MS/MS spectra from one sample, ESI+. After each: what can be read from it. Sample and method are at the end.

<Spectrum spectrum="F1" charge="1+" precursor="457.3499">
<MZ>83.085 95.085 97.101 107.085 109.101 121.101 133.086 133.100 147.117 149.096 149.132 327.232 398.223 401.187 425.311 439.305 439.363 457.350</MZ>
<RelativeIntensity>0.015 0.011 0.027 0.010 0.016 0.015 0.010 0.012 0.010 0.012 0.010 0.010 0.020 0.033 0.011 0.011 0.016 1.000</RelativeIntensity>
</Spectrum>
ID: The ion is C24H50NaO6+. This ion alone may not settle the call. Elutes at 644 s.

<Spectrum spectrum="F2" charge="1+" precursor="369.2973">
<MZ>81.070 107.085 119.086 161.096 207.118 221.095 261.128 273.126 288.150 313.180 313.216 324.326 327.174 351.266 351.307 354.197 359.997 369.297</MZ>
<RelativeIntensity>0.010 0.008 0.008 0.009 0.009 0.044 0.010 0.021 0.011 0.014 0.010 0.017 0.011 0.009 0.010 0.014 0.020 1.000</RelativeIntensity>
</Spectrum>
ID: The ion is C20H42NaO4+. This ion alone may not settle the call. Elutes at 645 s.

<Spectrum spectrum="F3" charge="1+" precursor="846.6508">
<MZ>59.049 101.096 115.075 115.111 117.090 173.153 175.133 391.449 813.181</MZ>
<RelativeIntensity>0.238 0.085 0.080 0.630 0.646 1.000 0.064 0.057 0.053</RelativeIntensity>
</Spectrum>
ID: Likely formula C43H88O14 ([M+NH4]+, ion C43H92NO14+). (p = 0.81). Elutes at 649 s.
Chance of each structure for C43H88O14 [M+NH4]+: 17% CCCCOCC(C)OCC(C)OCC(C)OCC(C)OCC(C)OCC(C)OCC(C)OCC(C)OCC(C)OCC(C)OCC(C)OCC(C)OCC(C)O (in silico); 9% CCCCOC(C)COC(C)COC(C)COC(C)COC(C)COC(C)COC(C)COC(C)COC(C)COC(C)COC(C)COC(C)COC(C)CO; 74% not listed
Annotated peaks: m/z 175.133 C9H19O3+; m/z 173.153 C10H21O2+; m/z 117.090 C6H13O2+; m/z 115.111 C7H15O+; m/z 115.075 C6H11O2+; m/z 101.096 C6H13O+; m/z 59.049 C3H7O+

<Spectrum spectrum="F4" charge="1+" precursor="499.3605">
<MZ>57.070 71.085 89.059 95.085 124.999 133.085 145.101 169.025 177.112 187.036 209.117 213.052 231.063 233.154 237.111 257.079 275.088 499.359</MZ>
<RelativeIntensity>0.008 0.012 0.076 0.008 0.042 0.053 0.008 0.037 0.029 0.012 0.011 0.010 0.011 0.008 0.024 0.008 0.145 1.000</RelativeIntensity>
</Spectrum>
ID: By mass alone: 145.101 C11H13+, 133.085 C6H13O3+, 95.085 C7H11+, 89.059 C4H9O2+, 71.085 C5H11+, 57.070 C4H9+. Commonly read as 133.085 (polyethylene glycol unit), 89.059 (polyethylene glycol unit), though other structures fit. No formula scored well. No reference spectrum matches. Elutes at 651 s.

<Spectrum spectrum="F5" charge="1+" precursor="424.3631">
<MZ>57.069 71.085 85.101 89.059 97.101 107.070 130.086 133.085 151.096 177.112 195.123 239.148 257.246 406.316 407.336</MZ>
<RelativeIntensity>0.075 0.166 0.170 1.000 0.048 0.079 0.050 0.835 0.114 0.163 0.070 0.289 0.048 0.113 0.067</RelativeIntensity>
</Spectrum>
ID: [M+NH4]+ of C22H46O6; a weak lead is Laureth-5, CCCCCCCCCCCCOCCOCCOCCOCCOCCO or something close to it. Class: Organooxygen compounds. (p = 0.68). Elutes at 654 s.
Chance of each structure for C22H46O6 [M+NH4]+: 68% Laureth-5, CCCCCCCCCCCCOCCOCCOCCOCCOCCO; 7% CCCCCC(C)CCCCCOCCOCCOCCOCCOCCO; 6% CCCCCCCCC(C)CCOCCOCCOCCOCCOCCO; 3% CCCCCCC(C)CCCCOCCOCCOCCOCCOCCO; 16% not listed
Annotated peaks: m/z 407.336 C22H47O6+ (loss of NH3); m/z 239.148 C10H23O6+; m/z 151.096 C6H15O4+; m/z 107.070 C4H11O3+; m/z 97.101 C7H13+; m/z 85.101 C6H13+; m/z 71.085 C5H11+; m/z 57.069 C4H9+

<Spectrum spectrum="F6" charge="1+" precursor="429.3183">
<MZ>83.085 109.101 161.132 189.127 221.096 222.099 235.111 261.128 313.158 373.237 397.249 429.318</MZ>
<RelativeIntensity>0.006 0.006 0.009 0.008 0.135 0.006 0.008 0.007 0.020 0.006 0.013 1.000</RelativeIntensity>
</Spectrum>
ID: Ion formula probably C22H46NaO6+. This ion alone may not settle the call. Elutes at 654 s.

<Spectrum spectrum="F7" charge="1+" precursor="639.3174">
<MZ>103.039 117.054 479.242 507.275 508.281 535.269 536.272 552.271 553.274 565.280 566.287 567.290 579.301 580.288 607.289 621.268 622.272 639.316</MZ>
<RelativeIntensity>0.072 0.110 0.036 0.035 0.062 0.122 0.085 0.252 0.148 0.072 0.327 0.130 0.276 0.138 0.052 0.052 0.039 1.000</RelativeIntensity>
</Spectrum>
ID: Mass differences fit CH4O to 607.289. By mass alone: 117.054 C5H9O3+, 103.039 C4H7O3+. No formula scored well. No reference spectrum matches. Elutes at 655 s.

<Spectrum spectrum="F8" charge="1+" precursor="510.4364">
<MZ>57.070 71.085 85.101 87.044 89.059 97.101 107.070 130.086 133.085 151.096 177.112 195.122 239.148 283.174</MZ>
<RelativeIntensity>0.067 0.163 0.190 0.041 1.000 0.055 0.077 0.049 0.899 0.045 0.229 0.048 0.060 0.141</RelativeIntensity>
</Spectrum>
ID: [M+NH4]+ of C27H56O7; a weak lead is CCCCCCCCCCCCCCCOCCOCCOCCOCCOCCOCCO or something close to it. Class: Organooxygen compounds. (p = 0.63). Elutes at 656 s.
Chance of each structure for C27H56O7 [M+NH4]+: 63% CCCCCCCCCCCCCCCOCCOCCOCCOCCOCCOCCO; 37% not listed
Annotated peaks: m/z 283.174 C12H27O7+; m/z 239.148 C10H23O6+; m/z 195.122 C8H19O5+; m/z 151.096 C6H15O4+; m/z 107.070 C4H11O3+; m/z 97.101 C7H13+; m/z 87.044 C4H7O2+; m/z 85.101 C6H13+; m/z 71.085 C5H11+; m/z 57.070 C4H9+

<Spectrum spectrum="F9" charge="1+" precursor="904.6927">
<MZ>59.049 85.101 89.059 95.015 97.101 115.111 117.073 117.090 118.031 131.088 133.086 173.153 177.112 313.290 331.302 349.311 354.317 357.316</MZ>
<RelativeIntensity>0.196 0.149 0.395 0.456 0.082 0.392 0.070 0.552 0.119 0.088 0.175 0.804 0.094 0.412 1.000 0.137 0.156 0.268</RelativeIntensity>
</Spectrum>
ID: By mass alone: 173.153 C10H21O2+, 133.086 C6H13O3+, 117.090 C6H13O2+, 115.111 C7H15O+, 97.101 C7H13+, 89.059 C4H9O2+, 85.101 C6H13+, 59.049 C3H7O+. Commonly read as 133.086 (polyethylene glycol unit), 89.059 (polyethylene glycol unit), though other structures fit. No formula scored well. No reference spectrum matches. Elutes at 659 s.

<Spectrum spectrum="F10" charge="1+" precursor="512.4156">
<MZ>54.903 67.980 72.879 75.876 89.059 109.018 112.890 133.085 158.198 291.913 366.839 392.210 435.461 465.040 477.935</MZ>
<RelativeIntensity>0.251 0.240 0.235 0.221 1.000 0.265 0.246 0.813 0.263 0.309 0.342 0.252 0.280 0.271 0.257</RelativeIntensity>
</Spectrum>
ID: [M+NH4]+ of C26H54O8; a weak lead is Dodecylheptaglycol, CCCCCCCCCCCCOCCOCCOCCOCCOCCOCCOCCO or something close to it. Elutes at 661 s.

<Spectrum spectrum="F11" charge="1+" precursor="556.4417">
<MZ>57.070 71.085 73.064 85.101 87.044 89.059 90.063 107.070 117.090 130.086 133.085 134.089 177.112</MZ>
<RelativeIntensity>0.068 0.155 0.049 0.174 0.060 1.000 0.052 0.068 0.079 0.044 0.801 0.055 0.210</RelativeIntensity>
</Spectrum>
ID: [M+NH4]+ of C28H58O9; a weak lead is Octaethylene glycol monododecyl ether, CCCCCCCCCCCCOCCOCCOCCOCCOCCOCCOCCOCCO or something close to it. Class: Organooxygen compounds. (p = 0.57). Elutes at 663 s.
Chance of each structure for C28H58O9 [M+NH4]+: 57% Octaethylene glycol monododecyl ether, CCCCCCCCCCCCOCCOCCOCCOCCOCCOCCOCCOCCO; 43% not listed
Annotated peaks: m/z 177.112 C8H17O4+; m/z 133.085 C6H13O3+; m/z 117.090 C6H13O2+; m/z 107.070 C4H11O3+; m/z 89.059 C4H9O2+; m/z 87.044 C4H7O2+; m/z 85.101 C6H13+; m/z 73.064 C4H9O+; m/z 71.085 C5H11+; m/z 57.070 C4H9+

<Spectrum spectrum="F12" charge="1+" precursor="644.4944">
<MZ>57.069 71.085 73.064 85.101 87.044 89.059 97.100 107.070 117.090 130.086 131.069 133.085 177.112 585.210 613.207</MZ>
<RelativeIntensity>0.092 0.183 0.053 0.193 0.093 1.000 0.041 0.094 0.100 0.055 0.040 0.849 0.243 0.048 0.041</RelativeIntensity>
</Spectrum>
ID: [M+NH4]+ of C32H66O11; a weak lead is CCCCCCCCCCCCOCCOCCOCCOCCOCCOCCOCCOCCOCCOCCO or something close to it. (p = 0.52). Elutes at 665 s.
Chance of each structure for C32H66O11 [M+NH4]+: 52% CCCCCCCCCCCCOCCOCCOCCOCCOCCOCCOCCOCCOCCOCCO; 48% not listed
Annotated peaks: m/z 177.112 C8H17O4+; m/z 133.085 C6H13O3+; m/z 131.069 C6H11O3+; m/z 117.090 C6H13O2+; m/z 107.070 C4H11O3+; m/z 97.100 C7H13+; m/z 89.059 C4H9O2+; m/z 87.044 C4H7O2+; m/z 85.101 C6H13+; m/z 73.064 C4H9O+; m/z 71.085 C5H11+; m/z 57.069 C4H9+

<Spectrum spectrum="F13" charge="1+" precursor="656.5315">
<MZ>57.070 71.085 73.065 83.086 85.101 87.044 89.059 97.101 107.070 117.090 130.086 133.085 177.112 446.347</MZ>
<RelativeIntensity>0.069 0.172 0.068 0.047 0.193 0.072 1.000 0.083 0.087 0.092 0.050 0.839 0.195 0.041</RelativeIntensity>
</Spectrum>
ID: [M+NH4]+ of C34H70O10; a weak lead is CCCCCCCCCCCCCCCCOCCOCCOCCOCCOCCOCCOCCOCCOCCO or something close to it. (p = 0.70). Elutes at 667 s.
Chance of each structure for C34H70O10 [M+NH4]+: 70% CCCCCCCCCCCCCCCCOCCOCCOCCOCCOCCOCCOCCOCCOCCO; 30% not listed
Annotated peaks: m/z 117.090 C6H13O2+; m/z 107.070 C4H11O3+; m/z 97.101 C7H13+; m/z 87.044 C4H7O2+; m/z 85.101 C6H13+; m/z 83.086 C6H11+; m/z 73.065 C4H9O+; m/z 71.085 C5H11+; m/z 57.070 C4H9+

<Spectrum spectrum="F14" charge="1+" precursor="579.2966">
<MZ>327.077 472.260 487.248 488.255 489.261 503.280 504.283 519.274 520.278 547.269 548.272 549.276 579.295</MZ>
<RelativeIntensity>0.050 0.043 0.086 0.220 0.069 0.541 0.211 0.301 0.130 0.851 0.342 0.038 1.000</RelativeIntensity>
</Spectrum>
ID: Ion formula probably C35H39N4O4+. (p = 0.70). Elutes at 668 s.
Chance of each structure for C35H38N4O4 [M+H]+: 18% C=Cc1c2[nH]c(c1C)C=C1NC(=C3c4[nH]c(c(C)c4C(=O)C3C(=O)OC)C=c3[nH]c(c(C)c3CC)=C2)C(CCC=O)C1C; 13% C=Cc1c2[nH]c(c1C)C=C1NC(=C3c4[nH]c(c(C)c4C(=O)C3C(=O)OC)C=c3[nH]c(c(C=O)c3CC)=C2)C(CCC)C1C; 5% C=Cc1c(C)c2cc3nc(cc4nc(cc5[nH]c(cc1[nH]2)c(C)c5CC)C(C)=C4CCC(=O)OC)C(CCC(=O)O)=C3C; 3% CCc1c(C)c2cc3[nH]c(cc4nc(c5c6nc(cc1[nH]2)C(C)=C6CC5)C(CCC(=O)OC)C4C)c(C)c3C=CC(=O)O; 61% not listed
Annotated peaks: m/z 579.295 C35H39N4O4+ precursor; m/z 547.269 C34H35N4O3+ (loss of CH4O); m/z 519.274 C33H35N4O2+ (loss of C2H4O2); m/z 487.248 C32H31N4O+ (loss of C3H8O3)

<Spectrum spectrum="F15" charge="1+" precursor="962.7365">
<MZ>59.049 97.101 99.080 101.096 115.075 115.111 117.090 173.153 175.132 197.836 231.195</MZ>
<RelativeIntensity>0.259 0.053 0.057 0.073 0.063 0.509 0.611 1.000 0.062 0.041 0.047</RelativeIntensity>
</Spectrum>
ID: Ion formula probably C49H104NO16+. (p = 0.50). Elutes at 670 s.
Chance of each structure for C49H100O16 [M+NH4]+: 13% CCCCOCC(C)OCC(C)OCC(C)OCC(C)OCC(C)OCC(C)OCC(C)OCC(C)OCC(C)OCC(C)OCC(C)OCC(C)OCC(C)OCC(C)OCC(C)O (in silico); 87% not listed
Annotated peaks: m/z 231.195 C13H27O3+; m/z 175.132 C9H19O3+; m/z 173.153 C10H21O2+; m/z 117.090 C6H13O2+; m/z 115.111 C7H15O+; m/z 115.075 C6H11O2+; m/z 101.096 C6H13O+; m/z 99.080 C6H11O+; m/z 97.101 C7H13+; m/z 59.049 C3H7O+

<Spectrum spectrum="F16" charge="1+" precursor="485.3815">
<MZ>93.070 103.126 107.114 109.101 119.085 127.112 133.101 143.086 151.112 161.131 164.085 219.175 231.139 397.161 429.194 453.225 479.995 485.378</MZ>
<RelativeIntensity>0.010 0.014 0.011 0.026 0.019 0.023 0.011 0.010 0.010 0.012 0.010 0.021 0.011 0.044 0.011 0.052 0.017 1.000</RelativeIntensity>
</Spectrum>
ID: The ion is C26H54NaO6+. This ion alone may not settle the call. Elutes at 671 s.

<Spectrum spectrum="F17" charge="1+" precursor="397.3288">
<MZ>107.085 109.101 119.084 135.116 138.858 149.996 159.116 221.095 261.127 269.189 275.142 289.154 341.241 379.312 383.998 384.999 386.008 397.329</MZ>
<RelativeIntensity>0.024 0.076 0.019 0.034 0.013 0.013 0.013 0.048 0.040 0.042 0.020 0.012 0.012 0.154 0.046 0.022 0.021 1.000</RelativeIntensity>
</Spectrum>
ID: The ion is C22H46NaO4+. This ion alone may not settle the call. Elutes at 672 s.

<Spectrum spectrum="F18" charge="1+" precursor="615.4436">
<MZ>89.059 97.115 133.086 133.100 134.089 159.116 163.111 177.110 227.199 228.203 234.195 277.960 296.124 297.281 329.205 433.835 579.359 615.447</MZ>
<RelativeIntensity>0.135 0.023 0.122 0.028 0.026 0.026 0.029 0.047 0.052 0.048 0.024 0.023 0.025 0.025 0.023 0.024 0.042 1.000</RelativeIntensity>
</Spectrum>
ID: By mass alone: 163.111 C11H15O+, 159.116 C12H15+, 133.100 C10H13+, 133.086 C6H13O3+, 89.059 C4H9O2+. Commonly read as 133.086 (polyethylene glycol unit), 89.059 (polyethylene glycol unit), though other structures fit. No formula scored well. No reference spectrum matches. Elutes at 674 s.

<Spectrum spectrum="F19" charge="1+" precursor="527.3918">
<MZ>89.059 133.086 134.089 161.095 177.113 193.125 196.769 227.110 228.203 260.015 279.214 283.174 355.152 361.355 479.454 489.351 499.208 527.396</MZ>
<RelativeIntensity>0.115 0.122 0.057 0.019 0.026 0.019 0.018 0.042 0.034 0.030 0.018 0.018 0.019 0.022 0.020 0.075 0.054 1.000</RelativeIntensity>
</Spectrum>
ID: By mass alone: 161.095 C11H13O+, 133.086 C6H13O3+, 89.059 C4H9O2+. Commonly read as 133.086 (polyethylene glycol unit), 89.059 (polyethylene glycol unit), though other structures fit. No formula scored well. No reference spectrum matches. Elutes at 676 s.

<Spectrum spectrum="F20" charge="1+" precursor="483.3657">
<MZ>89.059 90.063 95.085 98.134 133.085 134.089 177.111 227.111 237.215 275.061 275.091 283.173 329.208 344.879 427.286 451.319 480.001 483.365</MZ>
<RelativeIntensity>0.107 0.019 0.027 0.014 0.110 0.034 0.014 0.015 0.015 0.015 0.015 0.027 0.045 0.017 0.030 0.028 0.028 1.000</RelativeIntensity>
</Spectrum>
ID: Ion formula probably C26H52NaO6+. Elutes at 676 s.

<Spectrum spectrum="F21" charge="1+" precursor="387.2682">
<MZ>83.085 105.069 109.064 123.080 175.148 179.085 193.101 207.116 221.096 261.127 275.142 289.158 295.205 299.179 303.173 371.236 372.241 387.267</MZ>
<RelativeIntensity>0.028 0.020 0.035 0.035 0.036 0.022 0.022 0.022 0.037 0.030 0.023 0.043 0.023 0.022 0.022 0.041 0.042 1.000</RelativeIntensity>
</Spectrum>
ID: By mass alone: 123.080 C8H11O+, 109.064 C7H9O+, 105.069 C8H9+, 83.085 C6H11+. No formula scored well. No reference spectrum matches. Elutes at 677 s.

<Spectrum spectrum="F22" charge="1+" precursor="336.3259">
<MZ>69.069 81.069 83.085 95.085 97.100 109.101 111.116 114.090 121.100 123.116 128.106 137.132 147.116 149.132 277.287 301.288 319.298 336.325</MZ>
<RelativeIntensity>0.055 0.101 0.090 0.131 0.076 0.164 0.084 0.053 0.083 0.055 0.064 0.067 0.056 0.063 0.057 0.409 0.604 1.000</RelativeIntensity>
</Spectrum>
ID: Tentatively the lipid FA 22:2 amide (C22H41NO, [M+H]+). (p = 0.61). Elutes at 677 s.
Annotated peaks: m/z 336.325 C22H42NO+ precursor; m/z 319.298 C22H39O+ (loss of NH3); m/z 301.288 C22H37+ (loss of H2O + NH3); m/z 149.132 C11H17+; m/z 147.116 C11H15+; m/z 137.132 C10H17+; m/z 128.106 C7H14NO+; m/z 123.116 C9H15+; m/z 121.100 C9H13+; m/z 114.090 C6H12NO+; m/z 111.116 C8H15+; m/z 109.101 C8H13+; m/z 97.100 C7H13+; m/z 95.085 C7H11+; m/z 83.085 C6H11+; m/z 81.069 C6H9+; m/z 69.069 C5H9+

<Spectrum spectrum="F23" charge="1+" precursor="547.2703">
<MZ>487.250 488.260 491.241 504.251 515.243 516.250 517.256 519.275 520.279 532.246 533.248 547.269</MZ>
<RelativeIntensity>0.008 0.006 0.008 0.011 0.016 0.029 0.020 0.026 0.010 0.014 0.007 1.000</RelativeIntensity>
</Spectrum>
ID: Ion formula probably C34H35N4O3+. (p = 0.54). Elutes at 678 s.
Chance of each structure for C34H34N4O3 [M+H]+: 45% C=CC1=C(C)C2=NC1=CC1=NC(=CC3=C(C)C4=C(O)C5(OC)C(=O)CCC6C(=C5C4=N3)NC(=C2)C6C)C(CC)=C1C; 55% not listed
Annotated peaks: m/z 547.269 C34H35N4O3+ precursor; m/z 532.246 C33H32N4O3+•; m/z 519.275 C33H35N4O2+ (loss of CO); m/z 516.250 C33H32N4O2+•; m/z 515.243 C33H31N4O2+ (loss of CH4O); m/z 491.241 C31H31N4O2+ (loss of C3H4O)

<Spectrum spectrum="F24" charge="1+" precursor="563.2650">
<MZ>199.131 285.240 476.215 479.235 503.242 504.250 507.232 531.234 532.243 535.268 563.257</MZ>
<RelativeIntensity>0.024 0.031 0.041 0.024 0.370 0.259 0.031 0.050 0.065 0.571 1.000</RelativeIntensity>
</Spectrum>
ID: Mass differences fit CO to 535.268, C2H4O2 to 503.242. Tentative formulas, best first: C34H35N4O4+ (70% of fragment height). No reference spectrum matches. Elutes at 679 s.

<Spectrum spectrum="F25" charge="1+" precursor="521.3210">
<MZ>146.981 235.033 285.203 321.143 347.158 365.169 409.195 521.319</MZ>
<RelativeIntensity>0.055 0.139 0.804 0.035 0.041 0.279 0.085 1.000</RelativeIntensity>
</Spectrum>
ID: [M+Na]+ of C24H51O8P; a weak lead is bis[2-[2-(2-ethylhexoxy)ethoxy]ethyl] hydrogen phosphate, CCCCC(CC)COCCOCCOP(=O)(O)OCCOCCOCC(CC)CCCC or something close to it. Class: Organic phosphoric acids and derivatives. (p = 0.51). Elutes at 690 s.
Annotated peaks: m/z 521.319 C24H51NaO8P+ precursor; m/z 409.195 C16H35NaO8P+; m/z 365.169 C14H31NaO7P+; m/z 347.158 C14H29NaO6P+; m/z 321.143 C12H27NaO6P+; m/z 285.203 C14H30NaO4+; m/z 235.033 C6H13NaO6P+; m/z 146.981 C2H5NaO4P+

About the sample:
Source given for the study: environmental samples
Instrument: LTQ Orbitrap Elite
Sample: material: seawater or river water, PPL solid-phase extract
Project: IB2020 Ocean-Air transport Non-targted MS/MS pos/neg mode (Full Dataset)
